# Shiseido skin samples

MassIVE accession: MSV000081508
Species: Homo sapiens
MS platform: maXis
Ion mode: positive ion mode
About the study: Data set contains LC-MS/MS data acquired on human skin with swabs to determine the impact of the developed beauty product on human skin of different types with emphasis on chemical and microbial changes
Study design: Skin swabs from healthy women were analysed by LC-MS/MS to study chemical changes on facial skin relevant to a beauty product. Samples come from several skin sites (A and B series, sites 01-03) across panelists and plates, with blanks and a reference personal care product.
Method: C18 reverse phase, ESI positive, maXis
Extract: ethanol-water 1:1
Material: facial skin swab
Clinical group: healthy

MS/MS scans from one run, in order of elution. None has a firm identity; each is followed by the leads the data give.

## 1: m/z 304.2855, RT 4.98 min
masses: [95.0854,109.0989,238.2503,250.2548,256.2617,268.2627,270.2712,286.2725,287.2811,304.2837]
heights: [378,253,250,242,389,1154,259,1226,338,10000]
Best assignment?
Best ion formula, uncertain: C17H38NO3+.

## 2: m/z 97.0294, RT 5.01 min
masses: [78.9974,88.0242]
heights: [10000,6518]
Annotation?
Best ion formula, uncertain: C5H5O2+. A better scan would help confirm this.

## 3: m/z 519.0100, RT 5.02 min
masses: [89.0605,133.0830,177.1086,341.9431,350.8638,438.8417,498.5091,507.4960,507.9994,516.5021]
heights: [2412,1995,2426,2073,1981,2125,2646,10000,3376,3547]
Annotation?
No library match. No confident formula.

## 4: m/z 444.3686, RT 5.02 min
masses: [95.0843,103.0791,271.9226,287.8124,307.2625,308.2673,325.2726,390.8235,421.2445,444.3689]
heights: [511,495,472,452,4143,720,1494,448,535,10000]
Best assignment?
Best ion formula, uncertain: C25H50NO5+.

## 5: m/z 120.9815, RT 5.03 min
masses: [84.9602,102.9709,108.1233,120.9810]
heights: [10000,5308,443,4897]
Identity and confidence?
Likely inorganic or metal-containing ion. A better scan would help confirm this.

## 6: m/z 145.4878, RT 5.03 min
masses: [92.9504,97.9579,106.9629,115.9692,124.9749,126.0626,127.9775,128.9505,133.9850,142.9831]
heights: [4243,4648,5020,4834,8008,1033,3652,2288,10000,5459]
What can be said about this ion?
Likely inorganic or metal-containing ion. A better scan would help confirm this.

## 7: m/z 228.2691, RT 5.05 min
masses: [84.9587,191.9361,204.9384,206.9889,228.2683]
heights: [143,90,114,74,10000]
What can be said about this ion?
Best ion formula, uncertain: C15H34N+.

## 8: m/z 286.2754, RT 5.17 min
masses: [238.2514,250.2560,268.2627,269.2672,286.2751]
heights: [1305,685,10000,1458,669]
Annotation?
Likely formula C17H35NO2 ([M+H]+, ion C17H36NO2+). A better scan would help confirm this.

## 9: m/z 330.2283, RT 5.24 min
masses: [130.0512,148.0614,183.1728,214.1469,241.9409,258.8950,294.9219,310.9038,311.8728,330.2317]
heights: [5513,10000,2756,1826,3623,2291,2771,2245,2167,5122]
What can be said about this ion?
Best ion formula, uncertain: C17H32NO5+.

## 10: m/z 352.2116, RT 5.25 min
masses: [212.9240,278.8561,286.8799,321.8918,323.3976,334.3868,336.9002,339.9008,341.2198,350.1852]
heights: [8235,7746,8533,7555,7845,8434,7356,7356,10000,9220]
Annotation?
Composition C17H31NNaO5+; not identified further. This ion alone may not settle the call. Some main peaks are unassigned, so the spectrum may be mixed.

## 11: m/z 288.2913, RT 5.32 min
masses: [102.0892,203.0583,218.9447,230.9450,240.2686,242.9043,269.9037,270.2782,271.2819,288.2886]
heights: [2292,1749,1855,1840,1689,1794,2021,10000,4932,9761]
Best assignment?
Best ion formula, uncertain: C17H38NO2+. Some main peaks are unassigned, so the spectrum may be mixed.

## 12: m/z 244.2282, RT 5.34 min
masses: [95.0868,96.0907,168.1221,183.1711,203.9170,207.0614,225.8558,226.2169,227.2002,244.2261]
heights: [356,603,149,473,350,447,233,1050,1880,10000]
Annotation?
Composition C14H30NO2+; not identified further. A better scan would help confirm this.
Ranked candidates for C14H29NO2 [M+H]+: 0.14 N-lauroylethanolamine, CCCCCCCCCCCC(=O)NCCO | 0.86 something else

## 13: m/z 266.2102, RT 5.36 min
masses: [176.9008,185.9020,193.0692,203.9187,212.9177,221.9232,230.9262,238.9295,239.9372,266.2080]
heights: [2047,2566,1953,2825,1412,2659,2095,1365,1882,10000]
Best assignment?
Best ion formula, uncertain: C14H29NNaO2+. This ion alone may not settle the call. Some main peaks are unassigned, so the spectrum may be mixed.

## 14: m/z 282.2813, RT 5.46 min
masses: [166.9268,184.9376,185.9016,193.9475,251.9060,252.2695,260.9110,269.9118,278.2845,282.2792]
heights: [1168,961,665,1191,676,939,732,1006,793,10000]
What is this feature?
Best ion formula, uncertain: C18H36NO+. A better scan would help confirm this.

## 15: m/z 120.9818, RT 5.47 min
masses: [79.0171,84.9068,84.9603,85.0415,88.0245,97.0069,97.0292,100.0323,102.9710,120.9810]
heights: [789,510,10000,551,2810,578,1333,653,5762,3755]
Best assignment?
Likely inorganic or metal-containing ion. A better scan would help confirm this.

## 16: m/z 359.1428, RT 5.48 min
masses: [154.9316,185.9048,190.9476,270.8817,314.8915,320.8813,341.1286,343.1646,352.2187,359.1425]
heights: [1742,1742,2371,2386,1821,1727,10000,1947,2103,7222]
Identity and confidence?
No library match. Candidate ion formulas, none certain: C19H23N2O3S+ (score 0.11, explains 20%).

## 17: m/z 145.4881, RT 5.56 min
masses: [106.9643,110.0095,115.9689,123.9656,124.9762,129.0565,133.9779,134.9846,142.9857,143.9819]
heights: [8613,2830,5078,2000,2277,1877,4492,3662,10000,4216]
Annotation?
Likely inorganic or metal-containing ion.

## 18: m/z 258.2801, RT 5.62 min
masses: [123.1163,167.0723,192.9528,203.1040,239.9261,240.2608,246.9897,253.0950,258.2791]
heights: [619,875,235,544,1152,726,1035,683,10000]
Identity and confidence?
Best ion formula, uncertain: C16H36NO+. A better scan would help confirm this.

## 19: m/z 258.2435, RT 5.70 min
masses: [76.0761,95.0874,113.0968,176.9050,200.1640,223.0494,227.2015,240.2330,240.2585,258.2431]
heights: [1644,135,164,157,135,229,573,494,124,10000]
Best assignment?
Likely formula C15H31NO2 ([M+H]+, ion C15H32NO2+).
Ranked candidates for C15H31NO2 [M+H]+: 0.18 Lauric isopropanolamide, CCCCCCCCCCCC(=O)NCC(C)O | 0.82 something else

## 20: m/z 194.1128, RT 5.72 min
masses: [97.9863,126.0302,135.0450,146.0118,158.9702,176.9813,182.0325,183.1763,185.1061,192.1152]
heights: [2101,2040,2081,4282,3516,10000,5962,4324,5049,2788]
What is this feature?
Likely inorganic or metal-containing ion. A better scan would help confirm this.

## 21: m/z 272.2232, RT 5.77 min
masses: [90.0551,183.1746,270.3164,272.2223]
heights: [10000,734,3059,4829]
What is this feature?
Tentatively N-Dodecanoyl-N-methylglycine, CCCCCCCCCCCC(=O)N(C)CC(=O)O or a related isomer (C15H29NO3, [M+H]+).
Ranked candidates for C15H29NO3 [M+H]+: 0.66 N-Dodecanoyl-N-methylglycine, CCCCCCCCCCCC(=O)N(C)CC(=O)O | 0.06 2-(dodecanoylamino)propanoic acid, CCCCCCCCCCCC(=O)NC(C)C(=O)O | 0.28 something else

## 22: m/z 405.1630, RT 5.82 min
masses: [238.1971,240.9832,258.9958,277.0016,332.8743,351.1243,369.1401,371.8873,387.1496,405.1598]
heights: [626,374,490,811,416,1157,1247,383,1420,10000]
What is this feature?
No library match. No confident formula. Losses from the precursor: H2O to 387.1496, 2 H2O to 369.1401.

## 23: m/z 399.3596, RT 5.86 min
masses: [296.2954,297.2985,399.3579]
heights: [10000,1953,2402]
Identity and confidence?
[M+H]+ of C23H46N2O3; probably pendecamaine, CCCCCCCCCCCCCCCC(=O)NCCC[N+](C)(C)CC(=O)[O-] or a near isomer.
Ranked candidates for C23H46N2O3 [M+H]+: 0.80 pendecamaine, CCCCCCCCCCCCCCCC(=O)NCCC[N+](C)(C)CC(=O)[O-] | 0.20 something else

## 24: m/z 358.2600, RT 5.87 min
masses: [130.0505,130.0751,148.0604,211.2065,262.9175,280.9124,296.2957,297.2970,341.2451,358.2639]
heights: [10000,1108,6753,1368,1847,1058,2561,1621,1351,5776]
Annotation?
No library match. No confident formula.

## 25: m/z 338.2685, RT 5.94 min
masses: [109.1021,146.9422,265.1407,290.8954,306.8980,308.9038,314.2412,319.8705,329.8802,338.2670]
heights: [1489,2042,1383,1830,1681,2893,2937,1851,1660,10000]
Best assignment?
Best ion formula, uncertain: C20H36NO3+. A better scan would help confirm this.

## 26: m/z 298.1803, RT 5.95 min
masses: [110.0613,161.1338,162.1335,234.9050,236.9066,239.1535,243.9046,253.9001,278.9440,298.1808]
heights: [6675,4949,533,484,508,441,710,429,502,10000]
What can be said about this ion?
[M+H]+ of C19H23NO2; best candidate, uncertain: ibuprofen piconol, CC(C)Cc1ccc(C(C)C(=O)OCc2ccccn2)cc1. A better scan would help confirm this.
Ranked candidates for C19H23NO2 [M+H]+: 0.66 ibuprofen piconol, CC(C)Cc1ccc(C(C)C(=O)OCc2ccccn2)cc1 | 0.34 something else

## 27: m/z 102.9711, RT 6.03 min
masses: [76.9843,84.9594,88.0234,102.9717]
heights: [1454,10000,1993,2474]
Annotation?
Likely inorganic or metal-containing ion.

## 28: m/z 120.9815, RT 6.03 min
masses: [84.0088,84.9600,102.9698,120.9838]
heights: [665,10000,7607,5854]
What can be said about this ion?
Reads as calcium adduct ion (CaCH5O4+). A better scan would help confirm this.

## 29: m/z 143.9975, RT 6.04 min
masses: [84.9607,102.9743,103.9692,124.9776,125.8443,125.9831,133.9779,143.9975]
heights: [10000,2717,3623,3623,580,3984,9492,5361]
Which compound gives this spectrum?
Likely inorganic or metal-containing ion.

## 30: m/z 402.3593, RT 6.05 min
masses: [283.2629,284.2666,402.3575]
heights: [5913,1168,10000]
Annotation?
Best ion formula, uncertain: C23H48NO4+.
Ranked candidates: 0.49 2-hexadecanoyloxyethyl-bis(2-hydroxyethyl)-methylazanium, CCCCCCCCCCCCCCCC(=O)OCC[N+](C)(CCO)CCO as [M]+ | 0.06 2-[2-[2-(methylamino)ethoxy]ethoxy]ethyl hexadecanoate, CCCCCCCCCCCCCCCC(=O)OCCOCCOCCNC as [M+H]+ | 0.45 something else

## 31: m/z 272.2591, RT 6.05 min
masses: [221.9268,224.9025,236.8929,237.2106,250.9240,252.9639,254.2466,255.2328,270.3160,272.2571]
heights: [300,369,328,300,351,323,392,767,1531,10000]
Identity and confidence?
Best ion formula, uncertain: C16H34NO2+.

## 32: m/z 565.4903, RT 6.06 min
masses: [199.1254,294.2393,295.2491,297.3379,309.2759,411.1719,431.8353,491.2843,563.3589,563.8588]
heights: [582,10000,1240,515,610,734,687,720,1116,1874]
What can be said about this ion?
Likely formula C16H33NO2 ([2M+Na]+, ion C32H66N2NaO4+). This ion alone may not settle the call.

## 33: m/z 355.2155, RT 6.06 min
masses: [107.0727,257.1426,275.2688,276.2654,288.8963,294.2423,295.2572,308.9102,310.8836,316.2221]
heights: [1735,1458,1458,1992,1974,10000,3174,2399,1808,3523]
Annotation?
Best ion formula, uncertain: C16H35O6S+. A better scan would help confirm this. Some main peaks are unassigned, so the spectrum may be mixed.

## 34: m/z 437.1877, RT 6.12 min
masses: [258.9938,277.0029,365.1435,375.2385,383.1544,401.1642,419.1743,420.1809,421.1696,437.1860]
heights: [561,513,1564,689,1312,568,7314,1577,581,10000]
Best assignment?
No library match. Candidate ion formulas, none certain: C16H29N4O10+ (score 0.21, explains 66%); C18H34N2O6PS+ (score 0.15, explains 72%). Losses from the precursor: H2O to 419.1743, 3 H2O to 383.1544.
